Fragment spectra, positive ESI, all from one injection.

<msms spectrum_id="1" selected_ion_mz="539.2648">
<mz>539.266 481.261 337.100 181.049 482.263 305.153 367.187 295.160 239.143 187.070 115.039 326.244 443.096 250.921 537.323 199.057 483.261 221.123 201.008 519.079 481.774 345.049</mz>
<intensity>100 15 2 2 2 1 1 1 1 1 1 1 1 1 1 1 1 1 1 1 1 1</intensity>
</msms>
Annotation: Ion formula probably C26H44NaO8S+. RT 167 s.
Fragment ions: 539.266 C26H44NaO8S+ precursor; 367.187 C23H27O4+; 305.153 C16H26NaO2S+; 181.049 C9H9O4+; 115.039 C5H7O3+

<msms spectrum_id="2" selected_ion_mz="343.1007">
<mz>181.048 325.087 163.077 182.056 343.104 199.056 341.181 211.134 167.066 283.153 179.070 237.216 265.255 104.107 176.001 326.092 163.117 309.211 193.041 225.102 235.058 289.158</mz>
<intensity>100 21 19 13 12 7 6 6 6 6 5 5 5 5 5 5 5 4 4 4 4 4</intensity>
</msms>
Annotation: Likely formula C15H18O9 ([M+H]+, ion C15H19O9+). This scan alone may not settle the call. RT 169 s.
Fragment ions: 343.104 C15H19O9+ precursor; 235.058 C12H11O5+; 211.134 C12H19O3+; 181.048 C9H9O4+; 179.070 C10H11O3+

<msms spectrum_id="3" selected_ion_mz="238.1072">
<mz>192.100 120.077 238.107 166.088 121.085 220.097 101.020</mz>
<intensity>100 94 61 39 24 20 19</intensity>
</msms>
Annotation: [M+H]+ of C12H15NO4; best candidate, uncertain: N-lactoyl-phenylalanine, CC(O)C(=O)NC(Cc1ccccc1)C(=O)O. RT 169 s.
Fragment ions: 238.107 C12H16NO4+ precursor; 220.097 C12H14NO3+; 192.100 C11H14NO2+
Candidates for C12H15NO4 [M+H]+, with the chance of each: N-lactoyl-phenylalanine, CC(O)C(=O)NC(Cc1ccccc1)C(=O)O (60%); 3-hydroxypropionyl phenylalanine, O=C(CCO)NC(Cc1ccccc1)C(=O)O (7%); something else (33%)

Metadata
Sample origin: Homo sapiens
Instrument: maXis
Preparation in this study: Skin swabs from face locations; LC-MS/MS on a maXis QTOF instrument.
Time: day 1, 0 hours after first use
Treatment: Colgate facial cleanser
Material: facial skin swab
Title: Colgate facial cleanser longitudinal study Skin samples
